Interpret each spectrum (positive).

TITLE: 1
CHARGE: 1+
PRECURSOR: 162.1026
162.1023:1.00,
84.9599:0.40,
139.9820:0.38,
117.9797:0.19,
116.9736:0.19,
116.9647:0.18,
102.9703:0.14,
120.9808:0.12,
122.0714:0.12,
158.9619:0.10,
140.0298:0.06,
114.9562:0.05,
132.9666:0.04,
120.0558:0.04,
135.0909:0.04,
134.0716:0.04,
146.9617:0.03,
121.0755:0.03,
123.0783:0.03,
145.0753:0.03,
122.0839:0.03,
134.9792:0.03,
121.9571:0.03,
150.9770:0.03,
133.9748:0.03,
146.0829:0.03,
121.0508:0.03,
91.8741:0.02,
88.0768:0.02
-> Likely inorganic or metal-containing ion. This scan alone may not settle the call. RT 6.7 min.

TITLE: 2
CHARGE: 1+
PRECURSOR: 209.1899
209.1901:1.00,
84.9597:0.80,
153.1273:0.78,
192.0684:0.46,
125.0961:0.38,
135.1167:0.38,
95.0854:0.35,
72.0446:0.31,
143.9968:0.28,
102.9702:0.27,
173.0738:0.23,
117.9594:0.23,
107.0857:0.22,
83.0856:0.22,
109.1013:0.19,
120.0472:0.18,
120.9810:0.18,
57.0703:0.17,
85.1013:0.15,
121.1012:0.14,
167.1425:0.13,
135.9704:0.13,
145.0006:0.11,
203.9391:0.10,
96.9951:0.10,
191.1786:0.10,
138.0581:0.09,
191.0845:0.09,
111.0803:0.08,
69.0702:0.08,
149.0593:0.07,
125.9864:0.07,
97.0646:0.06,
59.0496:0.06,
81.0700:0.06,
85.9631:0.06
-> Composition C14H25O+; not identified further. RT 6.7 min.

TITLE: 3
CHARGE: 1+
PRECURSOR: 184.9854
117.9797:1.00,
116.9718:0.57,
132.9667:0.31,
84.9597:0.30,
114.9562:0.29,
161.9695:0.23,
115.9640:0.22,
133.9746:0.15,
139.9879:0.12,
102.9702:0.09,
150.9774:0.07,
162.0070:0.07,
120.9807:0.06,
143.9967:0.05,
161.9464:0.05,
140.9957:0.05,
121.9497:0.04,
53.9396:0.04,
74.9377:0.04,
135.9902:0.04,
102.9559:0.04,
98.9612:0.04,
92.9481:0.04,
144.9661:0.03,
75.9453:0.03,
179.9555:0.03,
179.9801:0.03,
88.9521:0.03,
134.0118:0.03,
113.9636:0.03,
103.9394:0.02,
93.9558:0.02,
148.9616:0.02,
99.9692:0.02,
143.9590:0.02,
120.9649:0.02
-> Likely inorganic or metal-containing ion. RT 6.8 min.

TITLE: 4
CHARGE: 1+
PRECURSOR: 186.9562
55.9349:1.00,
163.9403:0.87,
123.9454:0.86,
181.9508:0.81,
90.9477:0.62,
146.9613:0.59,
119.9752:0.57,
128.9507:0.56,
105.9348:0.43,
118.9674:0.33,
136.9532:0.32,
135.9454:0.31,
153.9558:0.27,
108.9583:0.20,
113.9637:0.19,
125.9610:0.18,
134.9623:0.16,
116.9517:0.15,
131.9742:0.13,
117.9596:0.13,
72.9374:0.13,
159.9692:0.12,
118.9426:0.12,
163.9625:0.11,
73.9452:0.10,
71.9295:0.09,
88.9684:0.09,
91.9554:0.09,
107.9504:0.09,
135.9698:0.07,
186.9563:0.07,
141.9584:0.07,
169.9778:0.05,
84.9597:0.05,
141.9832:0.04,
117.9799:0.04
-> Likely inorganic or metal-containing ion. RT 6.8 min.

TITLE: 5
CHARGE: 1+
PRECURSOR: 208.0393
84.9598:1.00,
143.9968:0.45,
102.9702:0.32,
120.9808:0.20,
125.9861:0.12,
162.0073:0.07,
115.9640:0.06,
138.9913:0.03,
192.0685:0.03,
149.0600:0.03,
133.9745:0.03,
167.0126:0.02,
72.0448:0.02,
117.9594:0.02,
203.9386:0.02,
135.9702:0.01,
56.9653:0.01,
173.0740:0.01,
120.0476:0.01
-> Probably not a sample metabolite as such: calcium adduct ion, CaC7H10N3O2+. RT 6.8 min.

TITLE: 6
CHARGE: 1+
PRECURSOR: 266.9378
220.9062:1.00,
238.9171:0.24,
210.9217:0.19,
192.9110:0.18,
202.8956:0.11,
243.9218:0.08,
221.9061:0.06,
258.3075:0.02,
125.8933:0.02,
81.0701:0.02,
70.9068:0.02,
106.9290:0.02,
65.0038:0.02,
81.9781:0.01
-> Likely inorganic or metal-containing ion. RT 6.8 min.

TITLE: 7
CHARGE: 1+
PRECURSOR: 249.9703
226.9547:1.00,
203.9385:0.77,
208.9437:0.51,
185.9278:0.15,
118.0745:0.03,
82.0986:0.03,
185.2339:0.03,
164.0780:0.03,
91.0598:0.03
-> Likely inorganic or metal-containing ion. RT 6.8 min.

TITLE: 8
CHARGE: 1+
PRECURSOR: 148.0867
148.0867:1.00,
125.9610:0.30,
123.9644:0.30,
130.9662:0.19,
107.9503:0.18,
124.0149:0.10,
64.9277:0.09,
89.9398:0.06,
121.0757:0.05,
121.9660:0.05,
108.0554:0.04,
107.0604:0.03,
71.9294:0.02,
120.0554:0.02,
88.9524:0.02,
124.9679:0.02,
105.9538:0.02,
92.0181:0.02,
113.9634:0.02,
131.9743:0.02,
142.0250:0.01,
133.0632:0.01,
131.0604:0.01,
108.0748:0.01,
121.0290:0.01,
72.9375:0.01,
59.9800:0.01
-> Best ion formula, uncertain: C8H10N3+. RT 6.8 min.

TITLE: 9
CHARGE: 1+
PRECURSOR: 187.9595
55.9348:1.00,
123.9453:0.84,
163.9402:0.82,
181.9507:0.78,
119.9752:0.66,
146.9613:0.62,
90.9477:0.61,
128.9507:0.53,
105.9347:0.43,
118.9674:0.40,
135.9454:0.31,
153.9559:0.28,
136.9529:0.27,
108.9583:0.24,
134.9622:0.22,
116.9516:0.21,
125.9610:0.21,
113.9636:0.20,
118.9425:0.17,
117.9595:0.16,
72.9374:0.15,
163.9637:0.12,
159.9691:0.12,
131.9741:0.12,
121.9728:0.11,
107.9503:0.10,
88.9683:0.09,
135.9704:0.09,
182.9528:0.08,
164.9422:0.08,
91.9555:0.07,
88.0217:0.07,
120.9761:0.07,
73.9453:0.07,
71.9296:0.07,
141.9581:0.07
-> Likely inorganic or metal-containing ion. RT 6.8 min.

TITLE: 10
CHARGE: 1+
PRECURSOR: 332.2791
135.1167:1.00 C10H15+,
95.0855:0.43 C7H11+,
191.1794:0.35,
109.1012:0.31 C8H13+,
107.0855:0.27 C8H11+,
153.1273:0.26 C10H17O+,
121.1011:0.21 C9H13+,
83.0856:0.18 C6H11+,
149.1324:0.12 C11H17+,
93.0698:0.11 C7H9+,
97.0647:0.10 C6H9O+,
69.0701:0.10 C5H9+,
209.1899:0.09,
57.0703:0.08 C4H9+,
125.0961:0.06 C8H13O+,
136.1200:0.06,
59.0496:0.05 C3H7O+,
119.0854:0.04,
107.0702:0.04,
97.1011:0.04,
111.0803:0.03,
55.0547:0.03,
81.0701:0.03,
91.0542:0.03,
123.1165:0.03,
285.8522:0.03,
192.1825:0.03,
89.0596:0.02,
79.0544:0.02,
308.8685:0.02,
151.1479:0.02,
67.0546:0.02,
96.0887:0.02,
137.1323:0.02,
124.0968:0.02,
139.1117:0.01
-> Ion C18H38NO4+, likely [M+NH4]+ of C18H34O4; structure open. RT 6.9 min.
Candidates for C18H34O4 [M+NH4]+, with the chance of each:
- CC(C)CC(C)(C#CC(C)(CC(C)C)OCCO)OCCO, p=29%
- not listed, p=71%

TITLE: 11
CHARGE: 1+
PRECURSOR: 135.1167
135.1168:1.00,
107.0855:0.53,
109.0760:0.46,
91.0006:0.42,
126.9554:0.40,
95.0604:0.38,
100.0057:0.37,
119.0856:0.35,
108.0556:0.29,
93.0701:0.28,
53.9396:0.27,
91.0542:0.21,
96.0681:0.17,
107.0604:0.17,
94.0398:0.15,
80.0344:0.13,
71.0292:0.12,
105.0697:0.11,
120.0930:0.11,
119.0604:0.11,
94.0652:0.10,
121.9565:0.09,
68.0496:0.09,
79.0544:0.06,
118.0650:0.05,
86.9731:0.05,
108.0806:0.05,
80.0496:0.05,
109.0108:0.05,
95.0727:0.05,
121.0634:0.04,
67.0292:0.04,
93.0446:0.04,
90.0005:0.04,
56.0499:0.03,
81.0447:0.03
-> Composition C10H15+; not identified further. May be an in-source fragment. RT 6.9 min.

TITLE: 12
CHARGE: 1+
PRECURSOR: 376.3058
62.0604:1.00 C2H8NO+,
135.1166:0.46 C10H15+,
191.1792:0.21 C14H23+,
107.0853:0.10 C8H11+,
109.1009:0.08 C8H13+,
95.0854:0.08 C7H11+,
190.9194:0.07,
271.8528:0.07,
310.8345:0.06,
90.9769:0.05,
82.0135:0.05
-> Best ion formula, uncertain: C20H42NO5+. RT 6.9 min.
Candidates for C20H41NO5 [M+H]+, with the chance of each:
- CCC(O)C(C)OC(C)OC(C)CCCCCCCCC(=O)NCCO, p=11%
- not listed, p=89%

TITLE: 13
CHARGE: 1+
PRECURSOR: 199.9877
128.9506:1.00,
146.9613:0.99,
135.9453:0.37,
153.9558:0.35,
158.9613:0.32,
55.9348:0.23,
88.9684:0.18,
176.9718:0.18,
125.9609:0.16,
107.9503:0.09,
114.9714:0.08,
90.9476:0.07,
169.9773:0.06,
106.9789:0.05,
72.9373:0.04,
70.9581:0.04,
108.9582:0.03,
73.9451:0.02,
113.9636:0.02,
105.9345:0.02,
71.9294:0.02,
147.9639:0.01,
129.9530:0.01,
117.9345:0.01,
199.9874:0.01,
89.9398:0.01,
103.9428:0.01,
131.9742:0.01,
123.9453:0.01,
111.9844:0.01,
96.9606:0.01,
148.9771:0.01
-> Likely inorganic or metal-containing ion. RT 6.9 min.

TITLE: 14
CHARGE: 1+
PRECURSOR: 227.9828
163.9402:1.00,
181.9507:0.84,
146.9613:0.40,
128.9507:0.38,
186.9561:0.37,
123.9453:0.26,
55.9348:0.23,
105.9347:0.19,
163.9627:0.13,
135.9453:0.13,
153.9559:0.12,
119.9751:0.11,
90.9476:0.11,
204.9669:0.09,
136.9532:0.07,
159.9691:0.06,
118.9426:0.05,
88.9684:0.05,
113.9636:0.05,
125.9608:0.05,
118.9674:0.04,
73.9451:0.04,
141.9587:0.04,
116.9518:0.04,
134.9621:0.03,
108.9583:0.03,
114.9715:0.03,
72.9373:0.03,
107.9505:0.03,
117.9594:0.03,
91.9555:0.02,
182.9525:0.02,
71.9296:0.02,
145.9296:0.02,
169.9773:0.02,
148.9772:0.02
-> Likely inorganic or metal-containing ion. RT 6.9 min.

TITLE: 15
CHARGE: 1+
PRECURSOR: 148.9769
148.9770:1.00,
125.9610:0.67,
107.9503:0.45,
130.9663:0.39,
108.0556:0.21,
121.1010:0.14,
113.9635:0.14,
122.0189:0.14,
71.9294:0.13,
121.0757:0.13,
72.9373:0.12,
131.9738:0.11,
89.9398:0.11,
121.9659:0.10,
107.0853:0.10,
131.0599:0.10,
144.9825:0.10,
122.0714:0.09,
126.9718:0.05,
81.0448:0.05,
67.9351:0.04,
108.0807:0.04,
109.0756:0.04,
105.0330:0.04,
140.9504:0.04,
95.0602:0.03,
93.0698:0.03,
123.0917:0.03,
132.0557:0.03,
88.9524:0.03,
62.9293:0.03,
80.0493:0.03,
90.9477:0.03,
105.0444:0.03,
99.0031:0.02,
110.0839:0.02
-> Likely inorganic or metal-containing ion. RT 6.9 min.

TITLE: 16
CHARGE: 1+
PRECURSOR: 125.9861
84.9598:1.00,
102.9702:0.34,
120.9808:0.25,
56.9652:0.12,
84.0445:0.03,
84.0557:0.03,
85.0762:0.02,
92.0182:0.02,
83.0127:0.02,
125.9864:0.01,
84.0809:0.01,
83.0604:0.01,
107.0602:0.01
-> Probably not a sample metabolite as such: calcium adduct ion, CaC3H4NO2+. RT 6.9 min.

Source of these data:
Species: Homo sapiens
MS platform: Q Exactive
Extract: 80% ethanol
Material: serum (NIST SRM 1950)
Dose: dilution factor 25
Method: Luna 1.6 um C18 PS
Dataset: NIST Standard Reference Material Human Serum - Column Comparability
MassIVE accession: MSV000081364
